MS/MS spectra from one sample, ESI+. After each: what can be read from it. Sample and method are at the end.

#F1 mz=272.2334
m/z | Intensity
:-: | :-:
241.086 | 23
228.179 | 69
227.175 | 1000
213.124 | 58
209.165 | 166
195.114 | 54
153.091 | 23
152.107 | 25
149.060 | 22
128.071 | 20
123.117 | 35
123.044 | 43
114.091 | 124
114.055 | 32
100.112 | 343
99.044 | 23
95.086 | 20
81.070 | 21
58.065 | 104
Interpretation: Formula candidates: C14H30N3O2+ 0.15. Losses from the precursor: C2H7N to 227.175. Small ions: 114.091 C6H12NO+, 100.112 C6H14N+, 58.065 C3H8N+. tR 51 s.

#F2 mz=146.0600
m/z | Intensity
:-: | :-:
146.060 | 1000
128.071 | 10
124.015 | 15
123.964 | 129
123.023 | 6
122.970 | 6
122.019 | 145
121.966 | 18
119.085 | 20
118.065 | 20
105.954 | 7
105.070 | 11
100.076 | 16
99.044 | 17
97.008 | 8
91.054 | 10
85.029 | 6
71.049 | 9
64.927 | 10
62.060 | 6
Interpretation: Ion formula probably C9H8NO+. This scan alone may not settle the call. tR 51 s.

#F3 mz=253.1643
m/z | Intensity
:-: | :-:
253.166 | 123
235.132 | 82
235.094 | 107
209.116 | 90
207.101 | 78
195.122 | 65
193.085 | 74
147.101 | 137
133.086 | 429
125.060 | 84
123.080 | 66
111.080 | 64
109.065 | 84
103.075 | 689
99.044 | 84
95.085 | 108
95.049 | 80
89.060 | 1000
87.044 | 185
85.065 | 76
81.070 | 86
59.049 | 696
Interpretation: Likely 2,5,8,11,14-Pentaoxahexadecan-16-ol, COCCOCCOCCOCCOCCO (C11H24O6, [M+H]+). Class: Organooxygen compounds. Confidence 0.87. tR 52 s.
Possible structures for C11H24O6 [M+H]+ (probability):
- 0.87 2,5,8,11,14-Pentaoxahexadecan-16-ol, COCCOCCOCCOCCOCCO
- 0.13 other
Peak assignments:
- 59.049 = C3H7O+ (C8H18O5 lost)
- 81.070 = C6H9+ (C5H16O6 lost)
- 85.065 = C5H9O+ (C6H16O5 lost)
- 87.044 = C4H7O2+ (C7H18O4 lost)
- 89.060 = C4H9O2+ (C7H16O4 lost)
- 95.049 = C6H7O+ (C5H18O5 lost)
- 95.085 = C7H11+ (C4H14O6 lost)
- 99.044 = C5H7O2+ (C6H18O4 lost)
- 103.075 = C5H11O2+ (*CCOCCOC)
- 109.065 = C7H9O+ (C4H16O5 lost)
- 111.080 = C7H11O+ (C4H14O5 lost)
- 123.080 = C8H11O+ (C3H14O5 lost)
- 125.060 = C7H9O2+ (C4H16O4 lost)
- 133.086 = C6H13O3+ (C5H12O3 lost)
- 147.101 = C7H15O3+ (*CCOCCOCCOC)
- 195.122 = C8H19O5+ (*OCCOCCOCCOCCO)
- 253.166 = C11H25O6+ precursor

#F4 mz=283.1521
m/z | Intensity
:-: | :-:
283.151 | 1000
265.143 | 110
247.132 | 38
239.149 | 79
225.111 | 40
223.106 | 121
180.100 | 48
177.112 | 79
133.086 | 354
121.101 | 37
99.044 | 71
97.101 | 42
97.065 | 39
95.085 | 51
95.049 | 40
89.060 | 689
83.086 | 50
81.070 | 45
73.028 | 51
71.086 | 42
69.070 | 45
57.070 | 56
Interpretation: Losses from the precursor: H2O to 265.143. Small ions: 133.086 C6H13O3+, 121.101 C9H13+, 99.044 C5H7O2+, 97.101 C7H13+, 97.065 C6H9O+, 95.085 C7H11+, 95.049 C6H7O+, 89.060 C4H9O2+, 83.086 C6H11+, 81.070 C6H9+, 73.028 C3H5O2+, 71.086 C5H11+, 69.070 C5H9+, 57.070 C4H9+. tR 57 s.

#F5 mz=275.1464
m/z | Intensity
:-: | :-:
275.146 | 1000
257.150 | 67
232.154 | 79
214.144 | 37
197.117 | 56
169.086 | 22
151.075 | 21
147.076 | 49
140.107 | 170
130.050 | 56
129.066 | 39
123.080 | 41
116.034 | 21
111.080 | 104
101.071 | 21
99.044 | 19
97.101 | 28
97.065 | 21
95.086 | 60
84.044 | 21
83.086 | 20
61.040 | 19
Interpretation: The ion is C11H24NaO6+. This ion alone may not settle the call. tR 57 s.

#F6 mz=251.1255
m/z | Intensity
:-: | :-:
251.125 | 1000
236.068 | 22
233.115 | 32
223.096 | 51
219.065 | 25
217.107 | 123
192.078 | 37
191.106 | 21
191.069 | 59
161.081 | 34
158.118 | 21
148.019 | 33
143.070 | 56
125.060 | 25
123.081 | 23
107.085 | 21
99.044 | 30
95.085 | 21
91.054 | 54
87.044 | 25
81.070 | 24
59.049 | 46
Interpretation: Losses from the precursor: H2O to 233.115. Small ions: 161.081 C7H13O4+, 158.118 C8H16NO2+, 143.070 C7H11O3+, 125.060 C7H9O2+, 123.081 C8H11O+, 107.085 C8H11+, 99.044 C5H7O2+, 95.085 C7H11+, 87.044 C4H7O2+, 81.070 C6H9+, 59.049 C3H7O+. tR 59 s.

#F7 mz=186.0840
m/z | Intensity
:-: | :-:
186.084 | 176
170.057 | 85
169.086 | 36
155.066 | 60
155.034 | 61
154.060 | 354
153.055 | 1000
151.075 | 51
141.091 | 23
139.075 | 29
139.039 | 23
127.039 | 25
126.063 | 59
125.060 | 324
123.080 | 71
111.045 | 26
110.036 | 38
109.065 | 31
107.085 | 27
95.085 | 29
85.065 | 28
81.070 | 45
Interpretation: C9H13O4+; most likely C9H12O4 as [M+H]+. No structure assigned. What was isolated is the M+1 isotope of that ion. Confidence 0.91. tR 59 s.

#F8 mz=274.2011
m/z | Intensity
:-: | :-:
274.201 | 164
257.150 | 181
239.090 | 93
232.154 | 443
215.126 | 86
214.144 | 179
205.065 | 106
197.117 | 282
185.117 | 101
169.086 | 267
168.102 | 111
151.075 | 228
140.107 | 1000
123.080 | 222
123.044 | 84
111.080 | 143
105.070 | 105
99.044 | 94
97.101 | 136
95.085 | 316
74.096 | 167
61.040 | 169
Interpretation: Ion formula probably C14H28NO4+. This scan alone may not settle the call. Confidence 0.77. tR 59 s.
Peak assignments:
- 74.096 = C4H12N+
- 95.085 = C7H11+ (C7H17NO4 lost)
- 97.101 = C7H13+ (C7H15NO4 lost)
- 99.044 = C5H7O2+ (C9H21NO2 lost)
- 105.070 = C8H9+ (C6H19NO4 lost)
- 111.080 = C7H11O+ (C7H17NO3 lost)
- 123.044 = C7H7O2+ (C7H21NO2 lost)
- 123.080 = C8H11O+ (C6H17NO3 lost)
- 140.107 = C8H14NO+ (C6H14O3 lost)
- 185.117 = C10H17O3+ (C4H11NO lost)
- 197.117 = C11H17O3+ (C3H11NO lost)
- 214.144 = C11H20NO3+ (C3H8O lost)
- 232.154 = C11H22NO4+ (C3H6 lost)
- 274.201 = C14H28NO4+ precursor

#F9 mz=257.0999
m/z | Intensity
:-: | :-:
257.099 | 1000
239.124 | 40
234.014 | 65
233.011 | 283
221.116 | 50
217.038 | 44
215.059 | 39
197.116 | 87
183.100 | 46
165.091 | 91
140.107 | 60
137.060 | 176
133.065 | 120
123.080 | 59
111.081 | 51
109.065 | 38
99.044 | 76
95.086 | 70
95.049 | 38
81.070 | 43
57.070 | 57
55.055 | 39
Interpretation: Ion formula probably C10H18NaO6+. This ion alone may not settle the call. Confidence 0.66. tR 60 s.
Peak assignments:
- 55.055 = C4H7+
- 57.070 = C4H9+
- 81.070 = C6H9+ (C4H9NaO6 lost)
- 95.049 = C6H7O+ (C4H11NaO5 lost)
- 95.086 = C7H11+ (C3H7NaO6 lost)
- 99.044 = C5H7O2+ (C5H11NaO4 lost)
- 109.065 = C7H9O+ (C3H9NaO5 lost)
- 111.081 = C7H11O+ (C3H7NaO5 lost)
- 123.080 = C8H11O+ (C2H7NaO5 lost)
- 133.065 = C9H9O+ (CH9NaO5 lost)
- 137.060 = C8H9O2+ (C2H9NaO4 lost)
- 165.091 = C10H13O2+ (H5NaO4 lost)
- 257.099 = C10H18NaO6+ precursor

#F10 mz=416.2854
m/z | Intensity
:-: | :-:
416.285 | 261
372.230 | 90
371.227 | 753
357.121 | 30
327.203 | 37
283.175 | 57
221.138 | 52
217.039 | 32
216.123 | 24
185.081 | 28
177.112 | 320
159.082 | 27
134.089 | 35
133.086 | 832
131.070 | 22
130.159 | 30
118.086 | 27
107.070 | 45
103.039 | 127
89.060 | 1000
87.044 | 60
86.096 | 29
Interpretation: C18H42NO9+; most likely C18H38O9 as [M+NH4]+. No structure assigned. Class: Organooxygen compounds. Confidence 0.84. tR 62 s.
Possible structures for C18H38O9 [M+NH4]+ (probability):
- 0.41 3,6,9,12,15,18,21,24-octaoxahexacosan-1-ol, CCOCCOCCOCCOCCOCCOCCOCCOCCO
- 0.59 other
Peak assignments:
- 87.044 = C4H7O2+
- 89.060 = C4H9O2+
- 103.039 = C4H7O3+
- 107.070 = C4H11O3+
- 133.086 = C6H13O3+
- 177.112 = C8H17O4+
- 221.138 = C10H21O5+ (C8H21NO4 lost)
- 283.175 = C12H27O7+ (C6H15NO2 lost)
- 371.227 = C16H35O9+ (C2H7N lost)
- 416.285 = C18H42NO9+ precursor

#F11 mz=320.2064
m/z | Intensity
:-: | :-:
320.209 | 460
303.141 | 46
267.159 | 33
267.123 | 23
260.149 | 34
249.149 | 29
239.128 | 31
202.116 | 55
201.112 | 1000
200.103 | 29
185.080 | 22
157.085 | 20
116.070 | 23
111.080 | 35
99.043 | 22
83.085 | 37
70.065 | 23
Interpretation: C15H30NO6+; most likely C15H26O6 as [M+NH4]+. No structure assigned. This scan alone may not settle the call. Confidence 0.72. tR 63 s.
Peak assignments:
- 201.112 = C10H17O4+ (C5H13NO2 lost)
- 320.209 = C15H30NO6+ precursor

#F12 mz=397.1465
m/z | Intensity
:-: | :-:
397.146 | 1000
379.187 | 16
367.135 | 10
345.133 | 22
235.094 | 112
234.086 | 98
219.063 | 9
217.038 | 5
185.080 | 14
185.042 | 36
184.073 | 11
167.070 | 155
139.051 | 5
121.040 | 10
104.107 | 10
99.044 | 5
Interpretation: [M+Na]+ of C17H26O9; a weak lead is Dihydrosyringin, COc1cc(CCCO)cc(OC)c1OC1OC(CO)C(O)C(O)C1O or something close to it. Confidence 0.51. tR 63 s.
Possible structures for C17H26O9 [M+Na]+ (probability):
- 0.41 Dihydrosyringin, COc1cc(CCCO)cc(OC)c1OC1OC(CO)C(O)C(O)C1O
- 0.59 other
Peak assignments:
- 167.070 = C9H11O3+
- 185.042 = C6H10NaO5+
- 185.080 = C9H13O4+
- 219.063 = C10H12NaO4+ (C7H14O5 lost)
- 234.086 = C11H15NaO4+•
- 235.094 = C11H16NaO4+ (C6H10O5 lost)
- 367.135 = C16H24NaO8+ (CH2O lost)
- 397.146 = C17H26NaO9+ precursor

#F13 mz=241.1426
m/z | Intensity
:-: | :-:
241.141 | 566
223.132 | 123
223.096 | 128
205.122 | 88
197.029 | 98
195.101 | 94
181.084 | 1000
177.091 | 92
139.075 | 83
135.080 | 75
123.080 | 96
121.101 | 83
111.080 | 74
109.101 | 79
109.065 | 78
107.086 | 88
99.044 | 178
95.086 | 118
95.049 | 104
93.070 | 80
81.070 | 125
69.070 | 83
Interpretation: Losses from the precursor: H2O to 223.132, C6H10O4 to 95.086. Small ions: 139.075 C8H11O2+, 135.080 C9H11O+, 123.080 C8H11O+, 121.101 C9H13+, 111.080 C7H11O+, 109.101 C8H13+, 109.065 C7H9O+, 107.086 C8H11+, 99.044 C5H7O2+, 95.086 C7H11+, 95.049 C6H7O+, 93.070 C7H9+, 81.070 C6H9+, 69.070 C5H9+. tR 64 s.

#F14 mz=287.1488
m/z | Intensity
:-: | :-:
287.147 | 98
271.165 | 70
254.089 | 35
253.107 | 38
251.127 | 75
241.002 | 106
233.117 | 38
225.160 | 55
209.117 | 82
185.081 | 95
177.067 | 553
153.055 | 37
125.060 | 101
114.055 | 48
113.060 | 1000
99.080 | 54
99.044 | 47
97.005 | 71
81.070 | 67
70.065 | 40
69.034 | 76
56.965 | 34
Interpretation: Tentatively C=C(C)C(=O)OCCOCCOCCOC(=O)C(=C)C (C14H22O6, [M+H]+). Confidence 0.53. tR 64 s.
Possible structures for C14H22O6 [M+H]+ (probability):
- 0.53 C=C(C)C(=O)OCCOCCOCCOC(=O)C(=C)C
- 0.47 other
Peak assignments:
- 69.034 = C4H5O+
- 81.070 = C6H9+
- 99.044 = C5H7O2+ (C9H16O4 lost)
- 99.080 = C6H11O+ (C8H12O5 lost)
- 113.060 = C6H9O2+ (C8H14O4 lost)
- 125.060 = C7H9O2+ (C7H14O4 lost)
- 185.081 = C9H13O4+ (C5H10O2 lost)
- 209.117 = C12H17O3+ (C2H6O3 lost)
- 251.127 = C14H19O4+ (2 H2O lost)
- 287.147 = C14H23O6+ precursor

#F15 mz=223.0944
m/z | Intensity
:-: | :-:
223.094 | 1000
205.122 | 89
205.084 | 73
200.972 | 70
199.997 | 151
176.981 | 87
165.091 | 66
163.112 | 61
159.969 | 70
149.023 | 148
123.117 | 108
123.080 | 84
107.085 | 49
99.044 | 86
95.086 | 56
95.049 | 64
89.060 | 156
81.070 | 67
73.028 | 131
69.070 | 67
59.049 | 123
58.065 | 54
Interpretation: Ion formula probably C10H16NaO4+. This ion alone may not settle the call. Confidence 0.76. tR 65 s.
Peak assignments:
- 59.049 = C3H7O+ (C7H9NaO3 lost)
- 69.070 = C5H9+ (C5H7NaO4 lost)
- 73.028 = C3H5O2+ (C7H11NaO2 lost)
- 81.070 = C6H9+ (C4H7NaO4 lost)
- 89.060 = C4H9O2+ (C6H7NaO2 lost)
- 95.049 = C6H7O+ (C4H9NaO3 lost)
- 95.086 = C7H11+ (C3H5NaO4 lost)
- 99.044 = C5H7O2+ (C5H9NaO2 lost)
- 107.085 = C8H11+ (C2H5NaO4 lost)
- 123.080 = C8H11O+ (C2H5NaO3 lost)
- 165.091 = C10H13O2+ (H3NaO2 lost)
- 205.084 = C10H14NaO3+ (H2O lost)
- 223.094 = C10H16NaO4+ precursor

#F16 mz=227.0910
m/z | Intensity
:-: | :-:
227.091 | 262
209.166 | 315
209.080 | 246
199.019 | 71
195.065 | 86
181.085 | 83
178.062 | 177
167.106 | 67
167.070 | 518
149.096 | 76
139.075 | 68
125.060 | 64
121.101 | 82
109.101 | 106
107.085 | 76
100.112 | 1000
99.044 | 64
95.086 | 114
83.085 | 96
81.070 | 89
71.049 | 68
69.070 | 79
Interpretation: C11H15O5+; most likely C11H14O5 as [M+H]+. No structure assigned. tR 66 s.

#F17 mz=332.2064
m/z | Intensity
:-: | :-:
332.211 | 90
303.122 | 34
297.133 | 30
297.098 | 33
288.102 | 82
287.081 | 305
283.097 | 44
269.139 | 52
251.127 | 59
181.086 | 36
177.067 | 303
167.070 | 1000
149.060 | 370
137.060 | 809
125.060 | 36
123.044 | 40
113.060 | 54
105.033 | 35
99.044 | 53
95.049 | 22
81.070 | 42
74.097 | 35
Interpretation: C16H30NO6+; most likely C16H26O6 as [M+NH4]+. No structure assigned. This scan alone may not settle the call. Confidence 0.72. tR 67 s.
Peak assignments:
- 81.070 = C6H9+
- 99.044 = C5H7O2+
- 113.060 = C6H9O2+
- 137.060 = C8H9O2+ (C8H21NO4 lost)
- 149.060 = C9H9O2+ (C7H21NO4 lost)
- 167.070 = C9H11O3+ (C7H19NO3 lost)
- 251.127 = C14H19O4+ (C2H11NO2 lost)
- 269.139 = C14H21O5+ (C2H9NO lost)

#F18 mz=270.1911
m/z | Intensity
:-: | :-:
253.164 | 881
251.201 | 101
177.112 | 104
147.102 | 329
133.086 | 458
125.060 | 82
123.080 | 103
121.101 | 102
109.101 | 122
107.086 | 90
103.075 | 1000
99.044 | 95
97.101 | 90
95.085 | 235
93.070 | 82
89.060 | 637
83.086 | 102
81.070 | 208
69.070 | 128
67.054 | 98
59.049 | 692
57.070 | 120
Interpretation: Likely 2,5,8,11,14-Pentaoxahexadecan-16-ol, COCCOCCOCCOCCOCCO (C11H24O6, [M+NH4]+). Class: Organooxygen compounds. Confidence 0.87. tR 67 s.
Possible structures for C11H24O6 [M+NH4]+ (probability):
- 0.87 2,5,8,11,14-Pentaoxahexadecan-16-ol, COCCOCCOCCOCCOCCO
- 0.13 other
Peak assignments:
- 57.070 = C4H9+
- 59.049 = C3H7O+
- 67.054 = C5H7+
- 69.070 = C5H9+
- 81.070 = C6H9+ (C5H19NO6 lost)
- 83.086 = C6H11+ (C5H17NO6 lost)
- 89.060 = C4H9O2+ (C7H19NO4 lost)
- 93.070 = C7H9+ (C4H19NO6 lost)
- 95.085 = C7H11+ (C4H17NO6 lost)
- 97.101 = C7H13+ (C4H15NO6 lost)
- 99.044 = C5H7O2+ (C6H21NO4 lost)
- 103.075 = C5H11O2+ (*CCOCCOC)
- 107.086 = C8H11+ (C3H17NO6 lost)
- 109.101 = C8H13+ (C3H15NO6 lost)
- 121.101 = C9H13+ (C2H15NO6 lost)
- 123.080 = C8H11O+ (C3H17NO5 lost)
- 125.060 = C7H9O2+ (C4H19NO4 lost)
- 133.086 = C6H13O3+ (C5H15NO3 lost)
- 147.102 = C7H15O3+ (*CCOCCOCCOC)
- 177.112 = C8H17O4+ (C3H11NO2 lost)
- 253.164 = C11H25O6+ (NH3 lost)

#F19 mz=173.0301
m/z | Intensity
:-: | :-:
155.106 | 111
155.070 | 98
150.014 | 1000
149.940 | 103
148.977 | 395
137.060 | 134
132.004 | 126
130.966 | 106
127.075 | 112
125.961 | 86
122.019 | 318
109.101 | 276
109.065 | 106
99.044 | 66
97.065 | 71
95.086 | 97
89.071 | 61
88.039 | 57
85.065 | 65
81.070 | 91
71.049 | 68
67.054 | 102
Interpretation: Small ions: 99.044 C5H7O2+. tR 68 s.

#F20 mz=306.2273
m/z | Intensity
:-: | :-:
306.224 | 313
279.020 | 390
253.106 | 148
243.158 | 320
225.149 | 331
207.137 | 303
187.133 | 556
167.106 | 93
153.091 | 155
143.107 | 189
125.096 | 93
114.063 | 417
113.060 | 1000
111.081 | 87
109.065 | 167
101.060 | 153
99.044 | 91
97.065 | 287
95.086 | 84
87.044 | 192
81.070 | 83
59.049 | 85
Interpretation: Small ions: 143.107 C8H15O2+, 101.060 C5H9O2+, 99.044 C5H7O2+, 97.065 C6H9O+, 95.086 C7H11+, 87.044 C4H7O2+, 81.070 C6H9+, 59.049 C3H7O+. tR 69 s.

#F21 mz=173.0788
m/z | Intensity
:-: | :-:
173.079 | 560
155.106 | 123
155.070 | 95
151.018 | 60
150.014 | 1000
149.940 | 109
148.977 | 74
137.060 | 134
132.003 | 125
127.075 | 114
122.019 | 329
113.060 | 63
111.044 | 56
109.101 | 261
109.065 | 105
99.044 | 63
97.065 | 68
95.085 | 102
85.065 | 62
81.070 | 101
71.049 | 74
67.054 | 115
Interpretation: Ion formula probably C6H14NaO4+. Much of the strong signal is not assigned to this ion. tR 70 s.

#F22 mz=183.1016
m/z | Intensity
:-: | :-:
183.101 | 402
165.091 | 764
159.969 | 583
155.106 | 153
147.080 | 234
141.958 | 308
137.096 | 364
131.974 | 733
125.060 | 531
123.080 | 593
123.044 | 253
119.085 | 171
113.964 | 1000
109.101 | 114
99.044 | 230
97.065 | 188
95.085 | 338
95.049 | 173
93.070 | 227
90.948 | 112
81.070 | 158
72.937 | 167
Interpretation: C10H15O3+; most likely C10H14O3 as [M+H]+. No structure assigned. Confidence 0.85. tR 70 s.
Peak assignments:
- 81.070 = C6H9+ (C4H6O3 lost)
- 93.070 = C7H9+ (C3H6O3 lost)
- 95.049 = C6H7O+ (C4H8O2 lost)
- 95.085 = C7H11+ (C3H4O3 lost)
- 97.065 = C6H9O+ (C4H6O2 lost)
- 99.044 = C5H7O2+ (C5H8O lost)
- 109.101 = C8H13+ (C2H2O3 lost)
- 119.085 = C9H11+ (CH2O2 + H2O lost)
- 123.044 = C7H7O2+ (C3H8O lost)
- 123.080 = C8H11O+ (C2H4O2 lost)
- 125.060 = C7H9O2+ (C3H6O lost)
- 137.096 = C9H13O+ (CH2O2 lost)
- 147.080 = C10H11O+ (2 H2O lost)
- 155.106 = C9H15O2+ (CO lost)
- 165.091 = C10H13O2+ (H2O lost)
- 183.101 = C10H15O3+ precursor

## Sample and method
Acquired on: Q Exactive
Preparation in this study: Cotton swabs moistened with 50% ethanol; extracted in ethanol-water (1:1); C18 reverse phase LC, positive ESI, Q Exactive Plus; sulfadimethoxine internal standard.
Run details: run type: pooled QC; method: C18 positive ESI Q Exactive Plus
Study: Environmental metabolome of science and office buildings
Keywords: built environment
